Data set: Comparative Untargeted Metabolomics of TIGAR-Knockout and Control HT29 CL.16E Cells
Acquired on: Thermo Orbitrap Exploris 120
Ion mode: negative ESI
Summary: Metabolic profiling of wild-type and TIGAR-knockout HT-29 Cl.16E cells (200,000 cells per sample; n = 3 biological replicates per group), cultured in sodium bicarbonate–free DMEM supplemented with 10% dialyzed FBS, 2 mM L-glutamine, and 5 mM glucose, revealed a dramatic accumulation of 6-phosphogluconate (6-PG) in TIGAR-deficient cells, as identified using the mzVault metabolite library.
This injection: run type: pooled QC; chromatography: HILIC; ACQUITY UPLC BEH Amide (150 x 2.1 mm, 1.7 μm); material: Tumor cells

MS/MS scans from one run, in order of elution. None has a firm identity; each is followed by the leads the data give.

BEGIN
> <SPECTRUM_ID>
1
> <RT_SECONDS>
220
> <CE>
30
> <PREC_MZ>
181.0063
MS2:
137.0164: 100 <C8H6Cl- loss of CO2>
181.0065: 60 <C9H6ClO2- (precursor)>
139.0260: 17
96.0205: 13
41.9985: 7
82.0297: 7
138.0204: 5
113.0364: 4
69.0094: 3
137.0714: 2
110.0254: 2
96.0453: 2
155.0260: 2
66.0350: 2
111.0314: 1
178.0520: 1
153.0678: 1
177.1726: 1
106.9800: 1
END
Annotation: Ion C9H6ClO2-, likely [M-H]- of C9H7ClO2; structure open. A better scan would help confirm this.
Candidates for C9H7ClO2 [M-H]-, with the chance of each: 4-chlorocinnamic acid, O=C(O)C=Cc1ccc(Cl)cc1 29% | 3-(2-chlorophenyl)prop-2-enoic acid, O=C(O)C=Cc1ccccc1Cl 4% | other 67%

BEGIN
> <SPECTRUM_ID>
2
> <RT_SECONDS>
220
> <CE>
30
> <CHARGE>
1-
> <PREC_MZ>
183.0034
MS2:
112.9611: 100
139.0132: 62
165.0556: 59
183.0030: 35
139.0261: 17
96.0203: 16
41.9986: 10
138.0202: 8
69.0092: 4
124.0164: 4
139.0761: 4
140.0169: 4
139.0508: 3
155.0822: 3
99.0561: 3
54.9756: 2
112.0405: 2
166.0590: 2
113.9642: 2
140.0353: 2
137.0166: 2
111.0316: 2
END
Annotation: Composition C9H6ClO2-; not identified further. The selected precursor is its M+2 isotope peak. The spectrum may be mixed.

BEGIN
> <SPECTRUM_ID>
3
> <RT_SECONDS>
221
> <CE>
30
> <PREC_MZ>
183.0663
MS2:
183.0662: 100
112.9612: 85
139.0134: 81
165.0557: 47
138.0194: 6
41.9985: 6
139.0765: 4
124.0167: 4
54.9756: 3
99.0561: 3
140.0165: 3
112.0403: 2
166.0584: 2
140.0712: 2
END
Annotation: Best ion formula, uncertain: C9H11O4-. The spectrum may be mixed.

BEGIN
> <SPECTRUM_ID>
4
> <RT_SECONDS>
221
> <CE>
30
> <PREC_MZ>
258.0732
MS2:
113.0356: 100 <C4H5N2O2->
151.0513: 84 <C7H7N2O2->
202.0788: 84
180.0777: 68 <C8H10N3O2- loss of CH2O4>
169.0619: 42 <C7H9N2O3- loss of C2H3NO3>
200.0299: 39
198.0324: 37
143.0463: 37 <C5H7N2O3->
203.0865: 37
149.0354: 35 <C7H5N2O2->
153.0671: 35 <C7H9N2O2->
212.0677: 33 <C8H10N3O4- loss of CH2O2>
137.0720: 31 <C7H9N2O->
141.0670: 31 <C6H9N2O2->
74.0246: 26 <C2H4NO2->
160.0074: 25
224.0679: 24
108.0458: 22 <C6H6NO->
96.0454: 22 <C5H6NO->
97.0406: 21 <C4H5N2O->
124.0402: 19 <C6H6NO2->
100.0037: 19 <C3H2NO3->
END
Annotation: Best ion formula, uncertain: C9H12N3O6-. The spectrum may be mixed.

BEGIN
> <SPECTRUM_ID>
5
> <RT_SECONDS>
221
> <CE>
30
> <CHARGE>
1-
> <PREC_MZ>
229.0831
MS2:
185.0569: 100 <C7H9N2O4- loss of C2H4O>
141.0670: 94 <C6H9N2O2- loss of C3H4O3>
202.0788: 14
167.0462: 7 <C7H7N2O3- loss of C2H6O2>
203.0865: 7
229.0836: 7 <C9H13N2O5- (precursor)>
113.0358: 6 <C4H5N2O2->
82.0299: 5 <C4H4NO->
128.0355: 5 <C5H6NO3->
167.0829: 4 <C8H11N2O2- loss of CH2O3>
186.0602: 4
113.0719: 4
85.0407: 3
142.0710: 3
84.0456: 2
185.0918: 2
112.0278: 2
74.0247: 1
201.0336: 1
124.0405: 1
112.0404: 1
END
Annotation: Likely CC(O)C(NC(=O)C1CCC(=O)N1)C(=O)O or a close isomer (C9H14N2O5, [M-H]-). Class: Carboxylic acids and derivatives.
Candidates for C9H14N2O5 [M-H]-, with the chance of each: CC(O)C(NC(=O)C1CCC(=O)N1)C(=O)O 72% | other 28%

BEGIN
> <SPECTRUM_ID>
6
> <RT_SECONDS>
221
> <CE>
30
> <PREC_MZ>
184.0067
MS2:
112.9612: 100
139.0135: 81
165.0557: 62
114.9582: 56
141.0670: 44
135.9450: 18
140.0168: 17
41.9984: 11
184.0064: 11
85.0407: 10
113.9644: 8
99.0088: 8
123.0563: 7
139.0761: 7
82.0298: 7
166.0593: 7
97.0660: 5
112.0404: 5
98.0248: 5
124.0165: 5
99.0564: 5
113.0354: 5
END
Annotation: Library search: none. Formula: undetermined. By mass alone: 99.0088 C4H3O3-, 82.0298 C4H4NO-.

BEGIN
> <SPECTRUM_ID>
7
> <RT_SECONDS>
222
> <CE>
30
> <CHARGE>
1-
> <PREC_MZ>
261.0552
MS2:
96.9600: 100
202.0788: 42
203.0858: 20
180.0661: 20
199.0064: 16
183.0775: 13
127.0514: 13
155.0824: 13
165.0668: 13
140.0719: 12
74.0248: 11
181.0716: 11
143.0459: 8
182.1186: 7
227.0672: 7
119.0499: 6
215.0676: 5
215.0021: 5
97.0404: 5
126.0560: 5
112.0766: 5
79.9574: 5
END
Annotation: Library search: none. Formula: undetermined. By mass alone: 155.0824 C7H11N2O2-, 143.0459 C5H7N2O3-, 140.0719 C7H10NO2-, 127.0514 C5H7N2O2-, 119.0499 C8H7O-, 74.0248 C2H4NO2-. The spectrum may be mixed.

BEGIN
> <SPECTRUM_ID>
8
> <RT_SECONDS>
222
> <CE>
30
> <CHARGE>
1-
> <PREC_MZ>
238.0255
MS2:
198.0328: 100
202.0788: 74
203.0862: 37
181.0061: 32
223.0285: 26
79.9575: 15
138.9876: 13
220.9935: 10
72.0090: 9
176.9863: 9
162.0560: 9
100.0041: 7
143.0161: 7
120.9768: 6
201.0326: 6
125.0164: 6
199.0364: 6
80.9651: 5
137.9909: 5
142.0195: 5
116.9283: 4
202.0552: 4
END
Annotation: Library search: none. Formula: undetermined. By mass alone: 100.0041 C3H2NO3-, 72.0090 C2H2NO2-.

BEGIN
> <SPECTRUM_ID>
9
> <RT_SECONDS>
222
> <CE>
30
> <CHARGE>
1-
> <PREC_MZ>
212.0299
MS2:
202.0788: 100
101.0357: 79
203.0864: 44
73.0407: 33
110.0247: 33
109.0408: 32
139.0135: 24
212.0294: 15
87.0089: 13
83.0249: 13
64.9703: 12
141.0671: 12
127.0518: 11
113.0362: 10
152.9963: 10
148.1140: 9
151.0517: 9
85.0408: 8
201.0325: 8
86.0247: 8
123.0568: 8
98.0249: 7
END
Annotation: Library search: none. Formula: undetermined. By mass alone: 110.0247 C5H4NO2-, 109.0408 C5H5N2O-, 101.0357 C3H5N2O2-, 98.0249 C4H4NO2-, 87.0089 C3H3O3-, 86.0247 C3H4NO2-, 85.0408 C3H5N2O-, 83.0249 C3H3N2O-, 73.0407 C2H5N2O-. The spectrum may be mixed.

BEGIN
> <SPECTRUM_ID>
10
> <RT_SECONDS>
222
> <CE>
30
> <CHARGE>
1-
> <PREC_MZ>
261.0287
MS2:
261.0285: 100 <C6H13O9S- (precursor)>
96.9601: 57 <HO4S->
202.0788: 9
181.0720: 4 <C6H13O6- loss of SO3>
203.0860: 4
155.0831: 2
180.0666: 2
183.0771: 1
165.0667: 1
182.1186: 1
127.0510: 1
74.0246: 1
140.0717: 1
199.0072: 1
143.0461: 1
227.0681: 1
126.0561: 1
97.0407: 1
119.0506: 1
201.0324: 1
END
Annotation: Best ion formula, uncertain: C6H13O9S-.

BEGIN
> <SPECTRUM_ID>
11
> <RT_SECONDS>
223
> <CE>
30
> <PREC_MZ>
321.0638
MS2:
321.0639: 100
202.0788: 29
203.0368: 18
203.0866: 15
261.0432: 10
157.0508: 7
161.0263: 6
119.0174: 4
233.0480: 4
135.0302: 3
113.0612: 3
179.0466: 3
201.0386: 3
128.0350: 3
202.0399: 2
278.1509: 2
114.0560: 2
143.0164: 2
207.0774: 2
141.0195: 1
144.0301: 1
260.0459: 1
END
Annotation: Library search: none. Formula: undetermined. Neutral losses: C2H4O2 to 261.0432. By mass alone: 157.0508 C7H9O4-, 141.0195 C6H5O4-, 128.0350 C5H6NO3-, 114.0560 C5H8NO2-, 113.0612 C6H9O2-.

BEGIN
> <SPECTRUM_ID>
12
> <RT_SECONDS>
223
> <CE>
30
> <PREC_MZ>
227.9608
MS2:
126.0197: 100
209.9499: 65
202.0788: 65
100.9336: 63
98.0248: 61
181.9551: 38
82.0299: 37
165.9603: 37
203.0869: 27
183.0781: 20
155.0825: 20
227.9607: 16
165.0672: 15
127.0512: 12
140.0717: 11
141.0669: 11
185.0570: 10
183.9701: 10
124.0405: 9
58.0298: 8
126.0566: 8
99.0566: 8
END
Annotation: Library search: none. Formula: undetermined. Neutral losses: H2O to 209.9499, CO2 to 183.9701, CH2O2 to 181.9551.

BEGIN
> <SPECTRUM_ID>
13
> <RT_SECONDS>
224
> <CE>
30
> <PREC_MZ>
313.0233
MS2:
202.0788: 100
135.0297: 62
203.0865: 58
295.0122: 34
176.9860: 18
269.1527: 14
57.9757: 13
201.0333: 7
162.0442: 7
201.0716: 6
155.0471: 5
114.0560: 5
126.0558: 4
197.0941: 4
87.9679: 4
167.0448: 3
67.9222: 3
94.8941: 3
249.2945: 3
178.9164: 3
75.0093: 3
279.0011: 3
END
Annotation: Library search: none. Formula: undetermined. Neutral losses: H2O to 295.0122.

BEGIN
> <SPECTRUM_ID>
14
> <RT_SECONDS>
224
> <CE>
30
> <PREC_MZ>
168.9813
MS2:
96.9601: 100 <HO4S- loss of C3H4O2>
168.9803: 21 <C3H5O6S- (precursor)>
89.0244: 18 <C3H5O3- loss of SO3>
41.9986: 11
125.0360: 7
124.0518: 6
124.0761: 5
151.9992: 5
151.0522: 4
112.0411: 4
141.0671: 3
124.0410: 3
98.0250: 3
126.0192: 3
108.0454: 3
125.0615: 3
100.0042: 3
125.0721: 2
82.0671: 2
END
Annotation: Ion C3H5O6S-, likely [M-H]- of C3H6O6S; structure open. The spectrum may be mixed.

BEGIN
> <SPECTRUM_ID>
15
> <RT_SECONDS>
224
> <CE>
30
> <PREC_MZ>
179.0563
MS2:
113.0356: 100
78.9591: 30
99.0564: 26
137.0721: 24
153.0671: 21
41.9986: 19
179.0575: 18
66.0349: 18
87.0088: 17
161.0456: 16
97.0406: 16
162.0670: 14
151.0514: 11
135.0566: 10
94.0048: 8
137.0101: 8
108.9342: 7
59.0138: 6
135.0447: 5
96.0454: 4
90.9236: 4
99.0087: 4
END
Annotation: Composition C6H11O6-; not identified further. A better scan would help confirm this. Some main peaks are unassigned, so the spectrum may be mixed. The spectrum may be mixed.
